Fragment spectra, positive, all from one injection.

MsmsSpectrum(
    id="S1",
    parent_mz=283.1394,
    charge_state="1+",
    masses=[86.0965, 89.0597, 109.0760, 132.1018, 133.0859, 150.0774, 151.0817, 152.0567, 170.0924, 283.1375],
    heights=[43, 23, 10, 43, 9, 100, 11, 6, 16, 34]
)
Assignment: Tentative composition C12H19N4O4+. Another ion of the same compound would help confirm this. (p = 0.82). Observed at 22 s.
Fragment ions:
  m/z 86.0965 C5H12N+
  m/z 89.0597 C4H9O2+
  m/z 109.0760 C6H9N2+
  m/z 132.1018 C6H14NO2+
  m/z 170.0924 C7H12N3O2+
  m/z 283.1375 C12H19N4O4+ (precursor)

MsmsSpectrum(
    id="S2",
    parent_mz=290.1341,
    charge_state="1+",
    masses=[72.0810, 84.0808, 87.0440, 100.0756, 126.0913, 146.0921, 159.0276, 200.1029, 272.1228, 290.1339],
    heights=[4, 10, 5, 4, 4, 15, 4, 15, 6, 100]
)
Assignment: The ion is C11H20N3O6+. This scan alone may not settle the call. (p = 0.91). Observed at 22 s.
Fragment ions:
  m/z 72.0810 C4H10N+
  m/z 84.0808 C5H10N+
  m/z 87.0440 C4H7O2+
  m/z 100.0756 C5H10NO+
  m/z 126.0913 C7H12NO+
  m/z 146.0921 C5H12N3O2+
  m/z 159.0276 C4H5N3O4+•
  m/z 200.1029 C8H14N3O3+ loss of C3H6O3
  m/z 290.1339 C11H20N3O6+ (precursor)

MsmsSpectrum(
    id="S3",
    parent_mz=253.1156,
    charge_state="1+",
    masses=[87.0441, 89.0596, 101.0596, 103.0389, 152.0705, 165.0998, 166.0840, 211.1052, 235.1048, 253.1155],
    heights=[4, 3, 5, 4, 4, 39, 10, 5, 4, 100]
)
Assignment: Tentative composition C10H18N2NaO4+. (p = 0.82). Observed at 23 s.
Fragment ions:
  m/z 87.0441 C4H7O2+
  m/z 89.0596 C4H9O2+
  m/z 101.0596 C5H9O2+
  m/z 103.0389 C4H7O3+
  m/z 152.0705 C8H10NO2+
  m/z 165.0998 C7H14N2NaO+ loss of C3H4O3
  m/z 166.0840 C7H13NNaO2+ loss of C3H5NO2
  m/z 211.1052 C8H16N2NaO3+ loss of C2H2O
  m/z 235.1048 C10H16N2NaO3+ loss of H2O
  m/z 253.1155 C10H18N2NaO4+ (precursor)

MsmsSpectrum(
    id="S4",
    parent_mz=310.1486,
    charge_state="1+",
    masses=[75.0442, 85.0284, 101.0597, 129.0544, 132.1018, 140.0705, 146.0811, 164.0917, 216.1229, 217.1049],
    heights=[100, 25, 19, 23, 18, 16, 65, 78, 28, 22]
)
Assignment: Tentative composition C12H24NO8+. (p = 0.77). Observed at 24 s.
Fragment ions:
  m/z 75.0442 C3H7O2+
  m/z 85.0284 C4H5O2+
  m/z 101.0597 C5H9O2+
  m/z 129.0544 C6H9O3+
  m/z 132.1018 C6H14NO2+
  m/z 140.0705 C7H10NO2+
  m/z 146.0811 C6H12NO3+
  m/z 164.0917 C6H14NO4+
  m/z 216.1229 C10H18NO4+ loss of C2H6O4

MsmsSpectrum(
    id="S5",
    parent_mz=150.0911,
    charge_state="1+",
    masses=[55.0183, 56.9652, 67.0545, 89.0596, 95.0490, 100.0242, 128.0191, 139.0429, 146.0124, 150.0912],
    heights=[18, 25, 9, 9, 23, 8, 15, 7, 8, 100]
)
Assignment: Tentative composition C9H12NO+. Observed at 28 s.

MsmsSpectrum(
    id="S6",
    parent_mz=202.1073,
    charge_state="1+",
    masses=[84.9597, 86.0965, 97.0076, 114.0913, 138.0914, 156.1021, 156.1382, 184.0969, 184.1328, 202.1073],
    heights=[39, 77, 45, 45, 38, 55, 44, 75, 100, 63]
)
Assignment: Ion C9H16NO4+, likely [M+H]+ of C9H15NO4; structure open. (p = 0.81). Observed at 30 s.
Fragment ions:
  m/z 86.0965 C5H12N+
  m/z 114.0913 C6H12NO+ loss of C3H4O3
  m/z 138.0914 C8H12NO+ loss of CH2O2 + H2O
  m/z 156.1021 C8H14NO2+ loss of CH2O2
  m/z 184.0969 C9H14NO3+ loss of H2O
  m/z 202.1073 C9H16NO4+ (precursor)

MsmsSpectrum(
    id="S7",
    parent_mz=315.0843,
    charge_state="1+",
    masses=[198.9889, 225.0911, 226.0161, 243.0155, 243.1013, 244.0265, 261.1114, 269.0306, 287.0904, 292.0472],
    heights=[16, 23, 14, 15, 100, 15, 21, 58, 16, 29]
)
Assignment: Tentative composition C15H16NaO6+. Another ion of the same compound would help confirm this. Much of the strong signal is not assigned to this ion. Observed at 30 s.

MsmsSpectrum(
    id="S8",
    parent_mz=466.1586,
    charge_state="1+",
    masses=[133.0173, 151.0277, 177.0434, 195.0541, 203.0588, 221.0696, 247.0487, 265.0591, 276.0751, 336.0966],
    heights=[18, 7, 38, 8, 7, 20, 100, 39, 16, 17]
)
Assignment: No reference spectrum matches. Tentative formulas, best first: C22H23F3N3O5+ (94% of fragment height). Observed at 31 s.

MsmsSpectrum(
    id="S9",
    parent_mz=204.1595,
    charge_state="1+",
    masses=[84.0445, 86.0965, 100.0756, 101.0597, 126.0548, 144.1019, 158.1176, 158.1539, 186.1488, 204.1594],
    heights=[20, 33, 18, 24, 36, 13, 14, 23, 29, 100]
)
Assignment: Ion C10H22NO3+, likely [M+H]+ of C10H21NO3; structure open. (p = 0.90). Observed at 33 s.
Fragment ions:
  m/z 84.0445 C4H6NO+
  m/z 86.0965 C5H12N+
  m/z 100.0756 C5H10NO+
  m/z 101.0597 C5H9O2+
  m/z 144.1019 C7H14NO2+ loss of C3H8O
  m/z 158.1176 C8H16NO2+ loss of C2H6O
  m/z 158.1539 C9H20NO+ loss of CH2O2
  m/z 186.1488 C10H20NO2+ loss of H2O
  m/z 204.1594 C10H22NO3+ (precursor)

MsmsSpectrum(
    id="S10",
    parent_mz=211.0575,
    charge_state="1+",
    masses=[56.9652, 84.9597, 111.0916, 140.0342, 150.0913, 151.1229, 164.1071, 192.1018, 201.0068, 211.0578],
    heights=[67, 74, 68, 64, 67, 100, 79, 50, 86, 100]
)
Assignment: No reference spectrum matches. No formula scored well. By mass alone: 140.0342 C6H6NO3+. Observed at 51 s.

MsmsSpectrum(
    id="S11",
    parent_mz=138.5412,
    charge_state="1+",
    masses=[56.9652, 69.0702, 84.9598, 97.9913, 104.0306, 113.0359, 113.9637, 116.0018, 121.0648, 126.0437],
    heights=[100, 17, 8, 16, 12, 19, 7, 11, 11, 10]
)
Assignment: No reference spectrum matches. No formula scored well. Observed at 79 s.

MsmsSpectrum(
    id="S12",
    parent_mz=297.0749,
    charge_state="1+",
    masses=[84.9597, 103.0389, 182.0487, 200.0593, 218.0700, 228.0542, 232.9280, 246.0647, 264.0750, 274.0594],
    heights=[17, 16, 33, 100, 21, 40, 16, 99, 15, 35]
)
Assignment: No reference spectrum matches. Tentative formulas, best first: C9H17N2O7S+ (58% of fragment height). By mass alone: 103.0389 C4H7O3+. Observed at 95 s.

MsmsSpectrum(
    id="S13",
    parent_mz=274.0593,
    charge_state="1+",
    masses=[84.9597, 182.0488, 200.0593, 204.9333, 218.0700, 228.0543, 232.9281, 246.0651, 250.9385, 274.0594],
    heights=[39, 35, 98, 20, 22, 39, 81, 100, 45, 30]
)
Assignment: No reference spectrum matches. No formula scored well. Losses from the precursor: CO to 246.0651, CH2O2 to 228.0543, C2H2O3 to 200.0593. Observed at 95 s.

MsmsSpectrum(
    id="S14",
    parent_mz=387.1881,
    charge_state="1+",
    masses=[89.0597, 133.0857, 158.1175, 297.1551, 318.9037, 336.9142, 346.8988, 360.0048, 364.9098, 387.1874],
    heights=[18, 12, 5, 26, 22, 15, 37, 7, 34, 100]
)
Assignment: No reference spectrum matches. No formula scored well. By mass alone: 158.1175 C8H16NO2+, 89.0597 C4H9O2+. Observed at 97 s.

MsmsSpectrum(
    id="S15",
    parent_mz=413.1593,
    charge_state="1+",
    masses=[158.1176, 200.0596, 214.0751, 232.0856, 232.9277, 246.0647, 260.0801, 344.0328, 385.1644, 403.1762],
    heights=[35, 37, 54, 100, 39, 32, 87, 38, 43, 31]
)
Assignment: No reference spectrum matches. No formula scored well. Losses from the precursor: CO to 385.1644. By mass alone: 158.1176 C8H16NO2+. Observed at 103 s.

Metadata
Sample origin: Homo sapiens
MS platform: Q Exactive
Study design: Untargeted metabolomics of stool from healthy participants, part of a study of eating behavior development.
Method: C18 RP-UHPLC, Q Exactive, positive mode
Clinical group: healthy
Material: stool
Extract: ethanol-water (9:1)
Title: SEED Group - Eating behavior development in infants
Keywords: Metabolomics
Repository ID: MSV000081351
